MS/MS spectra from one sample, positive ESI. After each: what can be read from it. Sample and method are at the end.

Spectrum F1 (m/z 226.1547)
very strong, above 50% of base peak: 125.0708 [C6H9N2O+] 209.1279 [C11H17N2O2+ (NH3 lost)] | strong, 20-50%: 154.0734 | medium, 5-20%: 70.0656 [C4H8N+] 84.0811 [C5H10N+] 112.0756 [C6H10NO+] 153.0655 [C7H9N2O2+ (C4H11N lost)] 181.1329 [C10H17N2O+ (CH3NO lost)] 210.1314 226.1542 [C11H20N3O2+ (precursor)] | weak, below 5%: 98.0599 [C5H8NO+] 126.0745
Result: C11H20N3O2+; most likely C11H19N3O2 as [M+H]+. No structure assigned. Class: Carboxylic acids and derivatives. (p = 0.82). Elutes at 0.4 min.
Structure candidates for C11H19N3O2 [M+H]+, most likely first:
NCCCCC1NC(=O)C2CCCN2C1=O, p=30%
not listed, p=70%

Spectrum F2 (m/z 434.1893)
very strong, above 50% of base peak: 169.0971 [C8H13N2O2+] 434.1883 [C17H32N5O4S2+ (precursor)] | strong, 20-50%: 127.0863 [C6H11N2O+] 201.0686 323.1579 | medium, 5-20%: 112.1104 146.0285 [C5H8NO2S+] 159.0588 [C6H11N2OS+] 170.1009 183.1135 [C9H15N2O2+] 202.0686 [C12H12NS+] 230.1344 [C10H20N3OS+] 240.1718 [C12H22N3O2+] 246.1264 257.1970 266.0993 272.1442 [C12H22N3O2S+] 306.1321 [C12H24N3O2S2+] 374.1652 375.1549 [C15H27N4O3S2+ (C2H5NO lost)] 392.1795 [C15H30N5O3S2+ (C2H2O lost)] 416.1778 [C17H30N5O3S2+ (H2O lost)]
Result: C17H32N5O4S2+; most likely C17H31N5O4S2 as [M+H]+. No structure assigned. (p = 0.83). Elutes at 0.4 min.

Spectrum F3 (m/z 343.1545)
very strong, above 50% of base peak: 105.0339 [C7H5O+] 163.0749 [C10H11O2+] 183.0994 | medium, 5-20%: 70.0660 98.0600 131.0011 136.0778 147.0432 [C9H7O2+] 154.0724 155.0798 164.0772 261.1194 | weak, below 5%: 141.1015
Result: Tentatively Di(propylene glycol) dibenzoate, CC(COCC(C)OC(=O)c1ccccc1)OC(=O)c1ccccc1 or a related isomer (C20H22O5, [M+H]+). (p = 0.61). Elutes at 0.9 min.
Structure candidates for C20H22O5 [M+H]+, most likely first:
Di(propylene glycol) dibenzoate, CC(COCC(C)OC(=O)c1ccccc1)OC(=O)c1ccccc1, p=31%
2-(2-benzoyloxypropoxy)propyl benzoate, CC(COC(=O)c1ccccc1)OCC(C)OC(=O)c1ccccc1, p=20%
3-(3-benzoyloxypropoxy)propyl benzoate, O=C(OCCCOCCCOC(=O)c1ccccc1)c1ccccc1, p=10%
3-(2-benzoyloxypropoxy)propyl benzoate, CC(COCCCOC(=O)c1ccccc1)OC(=O)c1ccccc1, p=4%
not listed, p=35%

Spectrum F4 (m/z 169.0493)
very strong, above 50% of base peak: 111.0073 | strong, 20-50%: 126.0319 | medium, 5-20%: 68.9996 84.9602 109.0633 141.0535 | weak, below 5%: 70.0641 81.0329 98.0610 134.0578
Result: Formula candidates: C8H9O4+, score 0.65. If right, neutral C8H8O4, [M+H]+. If C8H9O4+: fragments: 111.0073 C5H3O3+, 81.0329 C5H5O+. Elutes at 1.9 min.

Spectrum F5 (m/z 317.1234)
very strong, above 50% of base peak: 105.0339 [C7H5O+] 149.0593 [C9H9O2+] | strong, 20-50%: 182.0573 | medium, 5-20%: 150.0630 167.0700 [C9H11O3+] 178.0617 179.0353 194.0574 197.0797 209.0804 [C11H13O4+] | weak, below 5%: 166.0611 181.0848 235.0945 263.0924 [C14H15O5+ (3 H2O lost)]
Result: C14H21O8+; most likely C14H20O8 as [M+H]+. No structure assigned. This scan alone may not settle the call. (p = 0.78). Elutes at 2.6 min.

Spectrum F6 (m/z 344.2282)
very strong, above 50% of base peak: 105.0333 [C7H5O+] 163.0759 [C10H11O2+] | strong, 20-50%: 89.0601 [C4H9O2+ from *CCOCCO] 133.0845 | medium, 5-20%: 106.0366 164.0784 184.0758 243.0519 283.1773 [C12H27O7+ from *OCCOCCOCCOCCOCCOCCO]
Result: Likely heptaethylene glycol, OCCOCCOCCOCCOCCOCCOCCO (C14H30O8, [M+NH4]+). Class: Organooxygen compounds. (p = 0.87). Elutes at 2.7 min.
Structure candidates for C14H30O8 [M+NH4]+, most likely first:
heptaethylene glycol, OCCOCCOCCOCCOCCOCCOCCO, p=87%
not listed, p=13%

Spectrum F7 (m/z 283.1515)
very strong, above 50% of base peak: 283.1515 [C13H24NaO5+ (precursor)] | strong, 20-50%: 265.1424 [C13H22NaO4+ (H2O lost)] | medium, 5-20%: 266.1450 281.1329 | weak, below 5%: 95.0861 [C7H11+] 105.0712 [C8H9+] 124.0866 135.0432 153.0538 [C6H10NaO3+]
Result: Best ion formula, uncertain: C13H24NaO5+. (p = 0.71). Elutes at 2.8 min.

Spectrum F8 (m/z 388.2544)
very strong, above 50% of base peak: 89.0603 [C4H9O2+ from *CCOCCO] 133.0862 [C6H13O3+ from *CCOCCOCCO] | medium, 5-20%: 86.0983 123.0813 [C8H11O+] 131.0040 134.0896 177.1118 [C8H17O4+ from *CCOCCOCCOCCO] 371.2251 | weak, below 5%: 116.0716 195.0932
Result: Likely Octaethylene glycol, OCCOCCOCCOCCOCCOCCOCCOCCO (C16H34O9, [M+NH4]+). (p = 0.88). Elutes at 2.8 min.
Structure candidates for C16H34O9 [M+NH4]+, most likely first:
Octaethylene glycol, OCCOCCOCCOCCOCCOCCOCCOCCO, p=88%
not listed, p=12%

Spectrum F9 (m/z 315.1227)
very strong, above 50% of base peak: 105.0335 [C7H5O+] 149.0596 [C9H9O2+] | medium, 5-20%: 150.0626
Result: Tentatively Diethylene glycol dibenzoate, O=C(OCCOCCOC(=O)c1ccccc1)c1ccccc1 (C18H18O5, [M+H]+). This scan alone may not settle the call. (p = 0.53). Elutes at 2.9 min.
Structure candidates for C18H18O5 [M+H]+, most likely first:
Diethylene glycol dibenzoate, O=C(OCCOCCOC(=O)c1ccccc1)c1ccccc1, p=53%
not listed, p=47%

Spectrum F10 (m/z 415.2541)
very strong, above 50% of base peak: 89.0599 [C4H9O2+ from *CCOCCO] 133.0857 [C6H13O3+ from *CCOCCOCCO] | strong, 20-50%: 177.1110 231.0542 | medium, 5-20%: 90.0634 109.0649 [C7H9O+] 123.0787 145.0533 175.0931 207.0965 213.0423 233.1053 249.0639 413.2315
Result: Likely Nonaethylene glycol, OCCOCCOCCOCCOCCOCCOCCOCCOCCO (C18H38O10, [M+H]+). This scan alone may not settle the call. (p = 0.90). Elutes at 3.0 min.
Structure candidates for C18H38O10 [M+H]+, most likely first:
Nonaethylene glycol, OCCOCCOCCOCCOCCOCCOCCOCCOCCO, p=90%
not listed, p=10%

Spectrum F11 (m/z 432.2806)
very strong, above 50% of base peak: 89.0602 [C4H9O2+ from *CCOCCO] 133.0855 [C6H13O3+ from *CCOCCOCCO] | medium, 5-20%: 87.0442 [C4H7O2+] 90.0636 177.1115 [C8H17O4+ from *CCOCCOCCOCCO] 213.0435 231.0545 249.0686 415.2548 [C18H39O10+ (NH3 lost)]
Result: Likely Nonaethylene glycol, OCCOCCOCCOCCOCCOCCOCCOCCOCCO (C18H38O10, [M+NH4]+). (p = 0.86). Elutes at 3.0 min.
Structure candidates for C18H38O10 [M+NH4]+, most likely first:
Nonaethylene glycol, OCCOCCOCCOCCOCCOCCOCCOCCOCCO, p=86%
not listed, p=14%

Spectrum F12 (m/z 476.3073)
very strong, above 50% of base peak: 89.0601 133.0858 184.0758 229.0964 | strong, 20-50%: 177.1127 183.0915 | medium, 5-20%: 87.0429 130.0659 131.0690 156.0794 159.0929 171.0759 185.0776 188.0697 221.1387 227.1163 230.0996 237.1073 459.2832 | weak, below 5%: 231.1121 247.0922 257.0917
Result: Small ions: 89.0601 C4H9O2+, 87.0429 C4H7O2+. Elutes at 3.1 min.

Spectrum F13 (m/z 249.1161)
very strong, above 50% of base peak: 128.0617 129.0696 [C10H9+] 159.0796 170.0723 204.0769 249.1135 [C14H17O4+ (precursor)] | strong, 20-50%: 131.0853 [C10H11+] 141.0691 [C11H9+] 142.0766 144.0571 145.0651 [C10H9O+] 146.0708 157.0651 [C11H9O+ (C3H8O3 lost)] 161.0588 161.0952 171.0805 [C12H11O+ (C2H6O3 lost)] 172.0521 173.0593 [C11H9O2+ (C3H8O2 lost)] 175.0751 [C11H11O2+ (C3H6O2 lost)] 187.0751 [C12H11O2+ (C2H6O2 lost)] 189.0496 203.0698 [C12H11O3+ (C2H6O lost)]
Result: The ion is C14H17O4+. This scan alone may not settle the call. (p = 0.94). Elutes at 3.1 min.

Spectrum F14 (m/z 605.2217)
very strong, above 50% of base peak: 605.2204 [C28H38NaO13+ (precursor)] | medium, 5-20%: 249.1123 | weak, below 5%: 126.0554 158.9957 167.0717 [C9H11O3+] 195.1160 219.0986 [C11H16NaO3+] 250.1148 251.1218 265.1054 291.1199 320.1007 337.1071 [C18H18NaO5+] 365.1359 [C20H22NaO5+] 366.1343 397.1240 [C20H22NaO7+] 459.1271 [C21H24NaO10+] 477.1471 495.1566 [C23H27O12+] 496.1617 590.1980 591.1934
Result: Tentatively COc1cc(C2c3c(cc(OC)c(OC)c3O)CC(CO)C2COC2OC(CO)C(O)C(O)C2O)cc(OC)c1O or a related isomer (C28H38O13, [M+Na]+). (p = 0.52). Elutes at 3.1 min.
Structure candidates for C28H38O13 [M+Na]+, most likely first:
Lyoniresinol 9'-glucoside, COc1cc(C2c3c(cc(OC)c(O)c3OC)CC(CO)C2COC2OC(CO)C(O)C(O)C2O)cc(OC)c1O, p=30%
Lyoniresinol 9-glucoside, COc1cc(C2c3c(cc(OC)c(O)c3OC)CC(COC3OC(CO)C(O)C(O)C3O)C2CO)cc(OC)c1O, p=13%
COc1cc(C2c3c(cc(OC)c(OC)c3O)CC(CO)C2COC2OC(CO)C(O)C(O)C2O)cc(OC)c1O, p=8%
COc1cc(C2c3cc(OC)c(OC4OC(CO)C(O)C(O)C4O)c(OC)c3CC(CO)C2CO)cc(OC)c1O, p=8%
not listed, p=41%

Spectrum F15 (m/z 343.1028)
very strong, above 50% of base peak: 181.0494 [C9H9O4+] | strong, 20-50%: 105.0337 [C7H5O+] | medium, 5-20%: 140.0469 155.0694 163.0749 [C10H11O2+] 182.0527 | weak, below 5%: 341.1901
Result: Tentatively COc1cc(C(=O)OCC2OC(O)C(O)C(O)C2O)cc(OC)c1O or a related isomer (C15H20O10, [M+H-H2O]+). (p = 0.52). Elutes at 3.3 min.
Structure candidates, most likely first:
COc1cc(C(=O)OCC2OC(O)C(O)C(O)C2O)cc(OC)c1O as [M+H-H2O]+, p=52%
Benzoic acid + 1O, 2MeO, O-Hex, COc1cc(C(=O)OC2OC(CO)C(O)C(O)C2O)cc(OC)c1O as [M+H-H2O]+, p=9%
COc1cc2cc(OC)c1OC1OC(COC2=O)C(O)C(O)C1O as [M+H]+, p=3%
not listed, p=36%

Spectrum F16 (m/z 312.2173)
very strong, above 50% of base peak: 105.0334 [C7H5O+] 149.0589 [C9H9O2+] | medium, 5-20%: 85.0282 [C4H5O2+] 95.0860 [C7H11+] 105.0701 [C8H9+] 145.1037 150.0625 151.0399 [C8H7O3+] 159.0779 181.0479 293.1852
Result: The ion is C17H30NO4+. This scan alone may not settle the call. (p = 0.93). Elutes at 3.3 min.

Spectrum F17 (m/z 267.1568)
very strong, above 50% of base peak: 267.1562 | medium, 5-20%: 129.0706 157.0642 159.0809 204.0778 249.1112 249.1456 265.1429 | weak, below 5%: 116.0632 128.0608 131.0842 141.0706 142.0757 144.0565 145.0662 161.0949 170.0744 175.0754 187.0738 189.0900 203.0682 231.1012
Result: C13H24NaO4+; most likely C13H24O4 as [M+Na]+. No structure assigned. Elutes at 3.3 min.

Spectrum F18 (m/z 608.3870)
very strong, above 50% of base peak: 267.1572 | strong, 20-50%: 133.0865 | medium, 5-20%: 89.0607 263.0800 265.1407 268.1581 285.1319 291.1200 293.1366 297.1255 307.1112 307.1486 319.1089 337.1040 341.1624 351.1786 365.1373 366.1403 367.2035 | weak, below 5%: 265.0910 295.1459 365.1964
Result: Best ion formula, uncertain: C26H58NO14+. Elutes at 3.4 min.

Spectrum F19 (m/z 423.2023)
very strong, above 50% of base peak: 167.0699 [C9H11O3+] | medium, 5-20%: 163.0754 [C10H11O2+] 168.0744 193.0866 [C11H13O3+] | weak, below 5%: 131.0492 [C9H7O+] 161.0606 [C10H9O2+]
Result: Tentatively 5,5'-Dimethoxysecoisolariciresinol, COc1cc(CC(CO)C(CO)Cc2cc(OC)c(O)c(OC)c2)cc(OC)c1O (C22H30O8, [M+H]+). (p = 0.53). Elutes at 3.5 min.
Structure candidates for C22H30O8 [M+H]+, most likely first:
5,5'-Dimethoxysecoisolariciresinol, COc1cc(CC(CO)C(CO)Cc2cc(OC)c(O)c(OC)c2)cc(OC)c1O, p=53%
COc1cc(CC(O)C(O)CC(O)CCc2cc(OC)c(O)c(OC)c2)ccc1O, p=4%
not listed, p=43%

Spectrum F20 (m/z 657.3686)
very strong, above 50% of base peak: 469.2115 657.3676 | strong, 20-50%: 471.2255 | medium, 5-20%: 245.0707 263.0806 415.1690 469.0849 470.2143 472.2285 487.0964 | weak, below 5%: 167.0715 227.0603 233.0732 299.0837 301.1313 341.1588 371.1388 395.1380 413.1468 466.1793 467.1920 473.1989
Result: Best ion formula, uncertain: C28H58NaO15+. Another ion of the same compound would help confirm this. Elutes at 3.5 min.

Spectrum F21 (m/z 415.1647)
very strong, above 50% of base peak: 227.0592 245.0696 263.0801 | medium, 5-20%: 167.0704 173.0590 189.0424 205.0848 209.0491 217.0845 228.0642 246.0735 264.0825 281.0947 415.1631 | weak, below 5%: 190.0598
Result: Likely metal adduct ion. This scan alone may not settle the call. (p = 0.77). Elutes at 3.5 min.

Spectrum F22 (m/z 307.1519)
very strong, above 50% of base peak: 307.1510 [C15H24NaO5+ (precursor)] | strong, 20-50%: 121.0647 [C8H9O+] | medium, 5-20%: 93.0701 [C7H9+] 122.0678 148.0767 227.0599 245.0731 289.1411 [C15H22NaO4+ (H2O lost)] 305.1389 | weak, below 5%: 91.0537 131.0838 157.1037 [C12H13+] 181.0522 [C9H9O4+] 215.0569 251.1291 288.1959
Result: Best ion formula, uncertain: C15H24NaO5+. This scan alone may not settle the call. (p = 0.75). Elutes at 3.6 min.

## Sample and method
Organism: Homo sapiens
Acquired on: maXis
Study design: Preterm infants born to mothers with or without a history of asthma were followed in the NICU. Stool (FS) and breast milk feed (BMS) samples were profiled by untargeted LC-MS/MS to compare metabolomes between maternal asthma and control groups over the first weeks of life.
Material: infant stool
Clinical group: preterm infant
Method: C18 RP-UHPLC, positive mode, Bruker maXis
Study: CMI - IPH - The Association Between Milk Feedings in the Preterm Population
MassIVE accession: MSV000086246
